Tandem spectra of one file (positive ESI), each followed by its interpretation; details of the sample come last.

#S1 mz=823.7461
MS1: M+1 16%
1. 67.054 / 0.427 C5H7+
2. 69.070 / 0.403 C5H9+
3. 71.086 / 0.591 C5H11+
4. 81.070 / 0.844 C6H9+
5. 83.086 / 0.620 C6H11+
6. 85.101 / 0.390 C6H13+
7. 91.950 / 0.567
8. 95.086 / 1.000 C7H11+
9. 96.089 / 0.422
10. 97.102 / 0.537 C7H13+
11. 109.102 / 0.782 C8H13+
12. 110.105 / 0.337
13. 121.102 / 0.390 C9H13+
14. 123.117 / 0.370 C9H15+
15. 135.118 / 0.327 C10H15+
16. 522.461 / 0.527
17. 523.466 / 0.853
18. 524.470 / 0.759 C32H62NO4+
19. 525.481 / 0.479
20. 526.481 / 0.334 C32H64NO4+
21. 548.477 / 0.312
22. 549.481 / 0.636 C30H65N2O6+
23. 550.486 / 0.733 C34H64NO4+
24. 551.494 / 0.395
25. 552.497 / 0.324 C34H66NO4+
26. 577.510 / 0.468
27. 578.513 / 0.450 C36H68NO4+
28. 606.549 / 0.302 C38H72NO4+
ID: Ion formula probably C50H99N2O6+. This ion alone may not settle the call. Retention 20.3 min. CE 27.5.

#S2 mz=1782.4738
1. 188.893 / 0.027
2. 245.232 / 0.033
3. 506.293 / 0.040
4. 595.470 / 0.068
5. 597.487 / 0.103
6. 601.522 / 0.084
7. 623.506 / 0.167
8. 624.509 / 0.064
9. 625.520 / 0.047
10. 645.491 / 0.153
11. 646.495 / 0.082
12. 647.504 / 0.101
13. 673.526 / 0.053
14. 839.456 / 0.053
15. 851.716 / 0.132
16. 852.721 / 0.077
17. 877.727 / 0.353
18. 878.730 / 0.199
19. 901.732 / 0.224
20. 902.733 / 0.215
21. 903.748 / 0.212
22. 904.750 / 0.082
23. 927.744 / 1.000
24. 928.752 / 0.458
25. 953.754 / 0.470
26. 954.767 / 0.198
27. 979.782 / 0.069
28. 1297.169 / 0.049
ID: Ion formula probably C116H197O12+. This ion alone may not settle the call. Much of the strong signal is not assigned to this ion. Retention 20.3 min. CE 27.5.

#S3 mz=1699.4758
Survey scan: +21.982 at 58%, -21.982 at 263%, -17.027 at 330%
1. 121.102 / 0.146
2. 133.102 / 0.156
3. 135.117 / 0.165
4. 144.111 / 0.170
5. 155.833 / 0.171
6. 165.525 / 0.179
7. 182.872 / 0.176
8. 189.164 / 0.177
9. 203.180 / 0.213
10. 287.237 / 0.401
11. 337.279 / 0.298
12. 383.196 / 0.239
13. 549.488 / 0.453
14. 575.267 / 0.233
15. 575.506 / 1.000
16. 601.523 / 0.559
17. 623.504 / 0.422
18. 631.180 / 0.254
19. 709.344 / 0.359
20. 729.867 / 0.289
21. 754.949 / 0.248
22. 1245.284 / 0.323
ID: Ion formula probably C108H196NO12+. This ion alone may not settle the call. Much of the strong signal is not assigned to this ion. Retention 20.3 min. CE 27.5.

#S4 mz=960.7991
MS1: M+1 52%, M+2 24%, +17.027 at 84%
1. 67.055 / 0.625 C5H7+
2. 69.070 / 0.309 C5H9+
3. 80.949 / 0.230
4. 81.070 / 0.982 C6H9+
5. 83.086 / 0.261 C6H11+
6. 91.055 / 0.318 C7H7+
7. 91.951 / 0.834
8. 93.071 / 0.699 C7H9+
9. 95.086 / 1.000 C7H11+
10. 97.102 / 0.355 C7H13+
11. 105.071 / 0.286 C8H9+
12. 107.087 / 0.294 C8H11+
13. 109.102 / 0.631 C8H13+
14. 111.118 / 0.235 C8H15+
15. 114.086 / 0.249
16. 119.086 / 0.472 C9H11+
17. 121.102 / 0.474 C9H13+
18. 123.117 / 0.281 C9H15+
19. 131.087 / 0.270 C10H11+
20. 133.102 / 0.354 C10H13+
21. 326.934 / 0.228
22. 541.362 / 0.234
23. 567.954 / 0.250
24. 615.540 / 0.604
25. 639.536 / 0.372 C42H71O4+
26. 661.147 / 0.245
ID: Ion formula probably C62H106NO6+. This scan alone may not settle the call. Retention 20.3 min. CE 27.5.

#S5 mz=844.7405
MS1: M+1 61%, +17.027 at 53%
1. 67.054 / 0.143 C5H7+
2. 71.086 / 0.247 C5H11+
3. 81.070 / 0.411 C6H9+
4. 83.086 / 0.214 C6H11+
5. 85.101 / 0.236 C6H13+
6. 86.925 / 0.131
7. 91.054 / 0.122 C7H7+
8. 91.950 / 1.000
9. 91.956 / 0.237
10. 93.070 / 0.124 C7H9+
11. 95.086 / 0.388 C7H11+
12. 105.070 / 0.123 C8H9+
13. 109.102 / 0.181 C8H13+
14. 131.086 / 0.133 C10H11+
15. 203.180 / 0.184 C15H23+
16. 292.074 / 0.123
17. 313.276 / 0.134 C19H37O3+
18. 523.473 / 0.512 C33H63O4+
19. 545.460 / 0.136 C35H61O4+
20. 571.477 / 0.147 C37H63O4+
21. 577.514 / 0.299
ID: Ion formula C53H98NO6+; adduct and structure open. This scan alone may not settle the call. Retention 20.3 min. CE 27.5.

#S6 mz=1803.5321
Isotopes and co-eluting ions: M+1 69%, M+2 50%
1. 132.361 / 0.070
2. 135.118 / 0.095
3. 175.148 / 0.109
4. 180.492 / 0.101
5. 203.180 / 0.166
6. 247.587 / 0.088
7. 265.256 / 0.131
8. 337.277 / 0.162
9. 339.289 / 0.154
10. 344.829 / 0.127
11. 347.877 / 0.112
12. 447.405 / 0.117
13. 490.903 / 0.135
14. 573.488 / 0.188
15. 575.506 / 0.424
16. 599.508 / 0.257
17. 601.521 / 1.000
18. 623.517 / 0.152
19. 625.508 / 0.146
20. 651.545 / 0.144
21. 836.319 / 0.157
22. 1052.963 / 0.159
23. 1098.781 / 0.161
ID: Ion formula probably C116H204NO12+. This ion alone may not settle the call. Much of the strong signal is not assigned to this ion. Retention 20.3 min. CE 27.5.

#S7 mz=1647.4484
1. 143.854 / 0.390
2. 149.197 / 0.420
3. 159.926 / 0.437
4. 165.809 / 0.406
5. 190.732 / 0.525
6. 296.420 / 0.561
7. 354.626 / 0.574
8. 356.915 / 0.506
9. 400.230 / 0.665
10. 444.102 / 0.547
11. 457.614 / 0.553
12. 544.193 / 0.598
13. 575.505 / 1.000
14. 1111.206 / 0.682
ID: Ion formula probably C104H192NO12+. This ion alone may not settle the call. Much of the strong signal is not assigned to this ion. Retention 20.3 min. CE 27.5.

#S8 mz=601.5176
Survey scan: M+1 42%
1. 55.055 / 0.157 C4H7+
2. 57.070 / 0.106 C4H9+
3. 67.055 / 0.672 C5H7+
4. 69.070 / 0.472 C5H9+
5. 71.086 / 0.082 C5H11+
6. 79.054 / 0.122 C6H7+
7. 81.070 / 0.866 C6H9+
8. 83.086 / 0.408 C6H11+
9. 93.070 / 0.251 C7H9+
10. 95.086 / 1.000 C7H11+
11. 97.102 / 0.317 C7H13+
12. 99.081 / 0.079 C6H11O+
13. 107.086 / 0.225 C8H11+
14. 109.102 / 0.532 C8H13+
15. 111.117 / 0.160 C8H15+
16. 121.102 / 0.413 C9H13+
17. 123.117 / 0.308 C9H15+
18. 133.101 / 0.127 C10H13+
19. 135.117 / 0.362 C10H15+
20. 137.133 / 0.135 C10H17+
21. 147.118 / 0.096 C11H15+
22. 149.133 / 0.172 C11H17+
23. 161.133 / 0.089 C12H17+
24. 163.149 / 0.087 C12H19+
25. 175.149 / 0.080 C13H19+
26. 263.239 / 0.115 C18H31O+
27. 265.253 / 0.151 C18H33O+
28. 601.521 / 0.528 C39H69O4+ (precursor)
ID: C39H69O4+; most likely C39H70O5 as [M+H-H2O]+. No structure assigned. Retention 20.3 min. CE 27.5.

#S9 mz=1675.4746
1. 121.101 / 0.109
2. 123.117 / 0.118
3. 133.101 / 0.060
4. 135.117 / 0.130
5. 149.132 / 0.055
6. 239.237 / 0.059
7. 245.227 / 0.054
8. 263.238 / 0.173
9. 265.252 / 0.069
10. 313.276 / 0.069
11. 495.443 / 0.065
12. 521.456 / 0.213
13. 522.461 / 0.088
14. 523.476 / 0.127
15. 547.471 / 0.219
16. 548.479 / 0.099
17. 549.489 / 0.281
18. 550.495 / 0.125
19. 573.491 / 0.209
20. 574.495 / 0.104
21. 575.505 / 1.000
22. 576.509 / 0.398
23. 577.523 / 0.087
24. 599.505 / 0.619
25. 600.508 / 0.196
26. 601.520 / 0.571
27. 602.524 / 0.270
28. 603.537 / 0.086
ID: Ion formula C106H196NO12+; adduct and structure open. This ion alone may not settle the call. Much of the strong signal is not assigned to this ion. Retention 20.3 min. CE 27.5.

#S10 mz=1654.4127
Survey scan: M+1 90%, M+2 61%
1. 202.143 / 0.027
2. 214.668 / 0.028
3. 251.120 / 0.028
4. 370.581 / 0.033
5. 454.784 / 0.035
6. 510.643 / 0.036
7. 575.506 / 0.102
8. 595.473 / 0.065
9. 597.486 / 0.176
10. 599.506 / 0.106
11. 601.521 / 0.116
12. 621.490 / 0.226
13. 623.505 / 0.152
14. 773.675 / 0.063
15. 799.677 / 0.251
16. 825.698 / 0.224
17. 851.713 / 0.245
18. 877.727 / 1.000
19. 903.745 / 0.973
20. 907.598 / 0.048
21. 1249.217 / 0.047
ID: Ion formula probably C106H189O12+. This ion alone may not settle the call. Much of the strong signal is not assigned to this ion. Retention 20.3 min. CE 27.5.

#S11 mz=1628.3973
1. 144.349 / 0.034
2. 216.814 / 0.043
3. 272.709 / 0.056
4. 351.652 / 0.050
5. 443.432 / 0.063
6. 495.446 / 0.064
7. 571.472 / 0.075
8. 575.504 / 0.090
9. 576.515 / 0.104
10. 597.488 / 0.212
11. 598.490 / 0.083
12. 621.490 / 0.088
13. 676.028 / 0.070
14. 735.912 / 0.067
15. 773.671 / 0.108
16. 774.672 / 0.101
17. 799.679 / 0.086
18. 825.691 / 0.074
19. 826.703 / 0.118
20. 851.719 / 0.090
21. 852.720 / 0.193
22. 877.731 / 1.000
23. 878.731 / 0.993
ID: Ion formula probably C102H188NaO12+. This ion alone may not settle the call. Much of the strong signal is not assigned to this ion. Retention 20.3 min. CE 27.5.

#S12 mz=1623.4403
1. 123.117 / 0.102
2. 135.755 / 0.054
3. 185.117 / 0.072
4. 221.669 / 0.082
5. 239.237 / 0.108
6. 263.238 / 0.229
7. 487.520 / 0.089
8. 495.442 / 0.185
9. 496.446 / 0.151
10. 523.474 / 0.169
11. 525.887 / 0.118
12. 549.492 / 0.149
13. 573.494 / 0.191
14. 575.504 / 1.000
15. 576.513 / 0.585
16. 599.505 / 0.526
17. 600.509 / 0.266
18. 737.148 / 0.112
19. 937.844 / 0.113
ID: Ion formula C102H192NO12+; adduct and structure open. This ion alone may not settle the call. Much of the strong signal is not assigned to this ion. Retention 20.3 min. CE 27.5.

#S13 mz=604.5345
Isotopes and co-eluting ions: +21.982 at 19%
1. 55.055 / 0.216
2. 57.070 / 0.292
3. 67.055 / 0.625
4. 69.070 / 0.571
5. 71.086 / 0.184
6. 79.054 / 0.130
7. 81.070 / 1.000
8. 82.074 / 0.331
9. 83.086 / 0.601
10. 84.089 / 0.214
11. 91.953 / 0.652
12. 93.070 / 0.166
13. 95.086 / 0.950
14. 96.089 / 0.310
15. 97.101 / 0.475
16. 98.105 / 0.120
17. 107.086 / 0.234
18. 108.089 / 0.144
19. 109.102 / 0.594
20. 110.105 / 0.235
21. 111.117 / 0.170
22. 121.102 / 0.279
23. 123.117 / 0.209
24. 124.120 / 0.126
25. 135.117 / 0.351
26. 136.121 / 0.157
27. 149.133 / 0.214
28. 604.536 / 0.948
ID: Small ions: 149.133 C11H17+, 135.117 C10H15+, 123.117 C9H15+, 121.102 C9H13+, 111.117 C8H15+, 109.102 C8H13+, 107.086 C8H11+, 97.101 C7H13+, 95.086 C7H11+, 93.070 C7H9+, 83.086 C6H11+, 81.070 C6H9+, 79.054 C6H7+, 71.086 C5H11+, 69.070 C5H9+, 67.055 C5H7+, 57.070 C4H9+, 55.055 C4H7+. Retention 20.3 min. CE 27.5.

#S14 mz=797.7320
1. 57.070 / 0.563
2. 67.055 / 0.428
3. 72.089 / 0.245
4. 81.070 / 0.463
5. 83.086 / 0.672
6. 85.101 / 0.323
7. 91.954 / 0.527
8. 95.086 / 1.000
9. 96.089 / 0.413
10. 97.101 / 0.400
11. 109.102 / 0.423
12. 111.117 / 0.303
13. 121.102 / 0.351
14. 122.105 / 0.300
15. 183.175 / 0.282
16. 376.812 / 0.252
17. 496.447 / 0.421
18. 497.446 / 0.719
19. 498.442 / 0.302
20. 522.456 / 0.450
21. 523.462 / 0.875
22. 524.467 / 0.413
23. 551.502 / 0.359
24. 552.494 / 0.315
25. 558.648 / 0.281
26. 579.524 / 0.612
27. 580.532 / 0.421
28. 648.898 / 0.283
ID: Small ions: 121.102 C9H13+, 111.117 C8H15+, 109.102 C8H13+, 97.101 C7H13+, 95.086 C7H11+, 85.101 C6H13+, 83.086 C6H11+, 81.070 C6H9+, 67.055 C5H7+, 57.070 C4H9+. Retention 20.3 min. CE 27.5.

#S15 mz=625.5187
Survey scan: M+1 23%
1. 55.055 / 0.148 C4H7+
2. 57.070 / 0.437 C4H9+
3. 67.055 / 0.490 C5H7+
4. 69.070 / 0.250 C5H9+
5. 71.086 / 0.366 C5H11+
6. 79.054 / 0.272 C6H7+
7. 81.070 / 0.717 C6H9+
8. 83.086 / 0.316 C6H11+
9. 85.101 / 0.246 C6H13+
10. 91.054 / 0.397 C7H7+
11. 91.953 / 0.201
12. 93.070 / 0.345 C7H9+
13. 95.086 / 1.000 C7H11+
14. 97.102 / 0.292 C7H13+
15. 105.070 / 0.278 C8H9+
16. 107.086 / 0.216 C8H11+
17. 109.102 / 0.337 C8H13+
18. 119.086 / 0.260 C9H11+
19. 121.102 / 0.244 C9H13+
20. 123.117 / 0.154 C9H15+
21. 131.086 / 0.208 C10H11+
22. 133.102 / 0.327 C10H13+
23. 135.117 / 0.200 C10H15+
24. 145.102 / 0.119 C11H13+
25. 147.117 / 0.141 C11H15+
26. 313.276 / 0.123 C19H37O3+
27. 339.290 / 0.249 C21H39O3+
28. 625.520 / 0.334 C41H69O4+ (precursor)
ID: C41H69O4+; most likely C41H70O5 as [M+H-H2O]+. No structure assigned. Retention 20.3 min. CE 27.5.

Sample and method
Mass spectrometer: Thermo Q Exactive Orbitrap
Run type: pooled QC
Run details: material: Blood (plasma); chromatography: Reversed phase; Thermo Acclaim C30 (150 x 2.1mm,3um)
Title: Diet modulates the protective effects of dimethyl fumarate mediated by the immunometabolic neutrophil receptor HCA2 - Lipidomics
